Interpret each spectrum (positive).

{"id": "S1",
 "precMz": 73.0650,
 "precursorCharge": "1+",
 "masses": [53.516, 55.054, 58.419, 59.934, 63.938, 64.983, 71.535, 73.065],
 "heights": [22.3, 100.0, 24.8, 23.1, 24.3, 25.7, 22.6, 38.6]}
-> The ion is C4H9O+. Some main peaks are unassigned, so the spectrum may be mixed. Elutes at 4.3 min. Collision energy 35.

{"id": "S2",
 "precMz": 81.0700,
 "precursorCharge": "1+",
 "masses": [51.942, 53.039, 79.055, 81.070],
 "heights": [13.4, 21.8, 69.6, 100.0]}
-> The ion is C6H9+. May be an in-source fragment. Elutes at 4.3 min. Collision energy 35.

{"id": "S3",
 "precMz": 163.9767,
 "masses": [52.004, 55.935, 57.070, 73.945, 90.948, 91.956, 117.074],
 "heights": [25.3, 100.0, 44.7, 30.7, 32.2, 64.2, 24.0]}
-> Reads as inorganic or metal-containing ion. (p = 0.80). Elutes at 4.3 min. Collision energy 35.

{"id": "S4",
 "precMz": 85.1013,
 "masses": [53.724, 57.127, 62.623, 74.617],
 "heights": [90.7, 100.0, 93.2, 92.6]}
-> Tentative composition C6H13+. A better scan would help confirm this. Some main peaks are unassigned, so the spectrum may be mixed. The spectrum may be mixed. Elutes at 4.3 min. Collision energy 35.

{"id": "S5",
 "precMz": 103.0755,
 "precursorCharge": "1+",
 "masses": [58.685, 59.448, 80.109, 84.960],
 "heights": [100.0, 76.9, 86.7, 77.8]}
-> Tentative composition C5H11O2+. A better scan would help confirm this. Some main peaks are unassigned, so the spectrum may be mixed. Elutes at 4.3 min. Collision energy 35.

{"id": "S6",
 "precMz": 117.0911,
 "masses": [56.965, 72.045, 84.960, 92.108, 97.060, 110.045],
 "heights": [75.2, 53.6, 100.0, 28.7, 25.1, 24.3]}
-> Likely formula C6H12O2 ([M+H]+, ion C6H13O2+). Some main peaks are unassigned, so the spectrum may be mixed. The spectrum may be mixed. Elutes at 4.3 min. Collision energy 35.

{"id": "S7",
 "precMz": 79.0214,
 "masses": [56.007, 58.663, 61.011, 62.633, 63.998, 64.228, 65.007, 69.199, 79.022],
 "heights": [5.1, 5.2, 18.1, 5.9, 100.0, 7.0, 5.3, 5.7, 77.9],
 "ann": ["", "", "C2H5S+ (loss of H2O)", "", "", "", "", "", "precursor"]}
-> [M+H]+ of C2H6OS; a weak lead is Dimethyl sulfoxide, C[S+](C)[O-] or something close to it. (p = 0.52). Elutes at 4.3 min. Collision energy 35.
Ranked candidates for C2H6OS [M+H]+: 48% Dimethyl sulfoxide, C[S+](C)[O-] | 8% 2-Mercaptoethanol, OCCS | 44% none of these

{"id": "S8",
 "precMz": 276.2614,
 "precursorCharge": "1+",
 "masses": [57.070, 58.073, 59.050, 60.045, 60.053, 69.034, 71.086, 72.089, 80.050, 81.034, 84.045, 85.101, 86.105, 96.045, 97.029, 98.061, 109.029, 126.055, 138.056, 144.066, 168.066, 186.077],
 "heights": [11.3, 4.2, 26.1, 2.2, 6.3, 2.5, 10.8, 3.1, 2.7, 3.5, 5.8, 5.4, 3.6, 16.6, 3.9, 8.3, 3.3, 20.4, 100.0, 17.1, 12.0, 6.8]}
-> The ion is C16H35O3+. The selected precursor is its M+1 isotope peak. Elutes at 4.4 min. Collision energy 35.

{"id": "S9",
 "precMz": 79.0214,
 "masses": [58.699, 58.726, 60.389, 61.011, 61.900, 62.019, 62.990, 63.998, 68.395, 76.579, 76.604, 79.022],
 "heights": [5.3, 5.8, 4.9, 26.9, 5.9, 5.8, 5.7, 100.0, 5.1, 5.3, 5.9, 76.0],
 "ann": ["", "", "", "C2H5S+ (loss of H2O)", "", "", "CH3OS+ (loss of CH4)", "", "", "", "", "precursor"]}
-> C2H6OS, seen as [M+H]+; assigned to Dimethyl sulfoxide, C[S+](C)[O-]. (p = 0.90). Elutes at 4.4 min. Collision energy 35.
Ranked candidates for C2H6OS [M+H]+: 90% Dimethyl sulfoxide, C[S+](C)[O-] | 10% none of these

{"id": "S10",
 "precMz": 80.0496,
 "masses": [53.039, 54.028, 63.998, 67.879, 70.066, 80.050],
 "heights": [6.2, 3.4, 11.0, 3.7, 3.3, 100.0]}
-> Tentative composition C5H6N+. Elutes at 4.4 min. Collision energy 35.

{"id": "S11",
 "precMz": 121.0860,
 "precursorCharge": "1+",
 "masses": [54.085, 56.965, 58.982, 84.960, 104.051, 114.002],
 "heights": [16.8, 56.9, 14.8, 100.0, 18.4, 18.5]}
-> Likely formula C5H12O3 ([M+H]+, ion C5H13O3+). Some main peaks are unassigned, so the spectrum may be mixed. The spectrum may be mixed. Elutes at 4.4 min. Collision energy 35.

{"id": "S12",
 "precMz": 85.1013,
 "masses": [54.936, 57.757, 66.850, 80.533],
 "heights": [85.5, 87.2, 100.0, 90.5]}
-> Tentative composition C6H13+. A better scan would help confirm this. Some main peaks are unassigned, so the spectrum may be mixed. The spectrum may be mixed. Elutes at 4.4 min. Collision energy 35.

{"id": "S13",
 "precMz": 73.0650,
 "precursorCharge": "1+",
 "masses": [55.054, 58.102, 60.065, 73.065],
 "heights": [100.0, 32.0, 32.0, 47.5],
 "ann": ["C4H7+ (loss of H2O)", "", "", "precursor"]}
-> The ion is C4H9O+. (p = 1.00). Elutes at 4.4 min. Collision energy 35.
Ranked candidates for C4H8O [M+H]+: 14% 2-methylpropanal, CC(C)C=O | 7% Butanone, CCC(C)=O | 4% Butanal, CCCC=O | 75% none of these

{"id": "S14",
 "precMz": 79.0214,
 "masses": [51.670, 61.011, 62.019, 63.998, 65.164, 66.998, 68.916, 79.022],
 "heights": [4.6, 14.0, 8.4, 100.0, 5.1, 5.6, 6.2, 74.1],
 "ann": ["", "C2H5S+ (loss of H2O)", "", "", "", "", "", "precursor"]}
-> C2H6OS, seen as [M+H]+; assigned to Dimethyl sulfoxide, C[S+](C)[O-]. (p = 0.90). Elutes at 4.5 min. Collision energy 35.
Ranked candidates for C2H6OS [M+H]+: 90% Dimethyl sulfoxide, C[S+](C)[O-] | 10% none of these

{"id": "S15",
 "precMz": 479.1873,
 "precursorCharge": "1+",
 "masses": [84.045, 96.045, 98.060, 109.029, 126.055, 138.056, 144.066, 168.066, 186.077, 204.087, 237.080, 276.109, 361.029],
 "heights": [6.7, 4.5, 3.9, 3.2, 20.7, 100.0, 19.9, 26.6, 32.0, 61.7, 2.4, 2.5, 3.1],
 "ann": ["C4H6NO+", "C5H6NO+", "", "", "C6H8NO2+", "C7H8NO2+", "C6H10NO3+", "C8H10NO3+", "C8H12NO4+", "C8H14NO5+", "", "", ""]}
-> Likely (NAG)(NAM)-None, CC(=O)NC1C(OC2C(CO)OC(O)C(NC(C)=O)C2OC(C)C(=O)O)OC(CO)C(O)C1O or a close isomer (C19H32N2O13, [M+H-H2O]+). (p = 0.82). Elutes at 4.5 min. Collision energy 35.
Ranked candidates: 48% (NAG)(NAM)-None, CC(=O)NC1C(OC2C(CO)OC(O)C(NC(C)=O)C2OC(C)C(=O)O)OC(CO)C(O)C1O as [M+H-H2O]+ | 7% (NAG)(anNAM)-None, CC(=O)NC1C(OC2C3COC(O3)C(NC(C)=O)C2OC(C)C(=O)O)OC(CO)C(O)C1O as [M+H]+ | 7% beta-MurNAc-(1->4)-GlcpNAc, CC(=O)NC1C(O)OC(CO)C(OC2OC(CO)C(O)C(OC(C)C(=O)O)C2NC(C)=O)C1O as [M+H-H2O]+ | 3% CC(=O)NC1C(OC(=O)C(C)OC2C(O)C(CO)OC(O)C2NC(C)=O)OC(CO)C(O)C1O as [M+H-H2O]+ | 35% none of these

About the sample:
Species: Vibrio cholerae
Instrument: Thermo Fusion Orbitrap
Study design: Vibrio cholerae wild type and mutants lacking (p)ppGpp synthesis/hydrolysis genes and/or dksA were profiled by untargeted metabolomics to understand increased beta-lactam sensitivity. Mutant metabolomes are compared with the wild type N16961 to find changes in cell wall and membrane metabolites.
This injection: material: bacterial cells; strain: N16961 background; method: rp pos; sample source: Bacterial origin; factor: mutanat
Title: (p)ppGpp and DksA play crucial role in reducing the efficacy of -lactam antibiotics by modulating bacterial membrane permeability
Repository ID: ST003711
